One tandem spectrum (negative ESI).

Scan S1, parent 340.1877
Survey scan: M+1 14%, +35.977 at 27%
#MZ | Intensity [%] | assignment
116.071 | 15 | C5H10NO2-
126.133 | 13 | 
130.087 | 39 | C6H12NO2-
223.109 | 14 | C11H15N2O3-
270.108 | 13 | C11H16N3O5- loss of C5H10
285.154 | 14 | 
340.187 | 100 | C16H26N3O5- (precursor)
C16H26N3O5-; most likely C16H27N3O5 as [M-H]-. No structure assigned. This scan alone may not settle the call. RT = 1.1 min CE 57.
Structure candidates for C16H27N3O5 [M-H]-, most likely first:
- CCC(C)C(NC(=O)C1CCC(=O)N1)C(=O)NC(C(=O)O)C(C)C (in silico) 0.10
- CC(C)CC(NC(=O)C1CCC(=O)N1)C(=O)NC(C(=O)O)C(C)C (in silico) 0.03
- none of these 0.87

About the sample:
Mass spectrometer: Thermo Q Exactive HF hybrid Orbitrap
Study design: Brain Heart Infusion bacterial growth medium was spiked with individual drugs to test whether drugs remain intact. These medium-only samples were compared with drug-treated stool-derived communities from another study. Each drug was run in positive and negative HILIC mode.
Run type: pooled QC
Sample: material: Media; sample source: bacterial growth media; factor: Pool; chromatography: HILIC; ACQUITY UPLC BEH Amide (150 x 2.1mm,1.7um)
Dataset: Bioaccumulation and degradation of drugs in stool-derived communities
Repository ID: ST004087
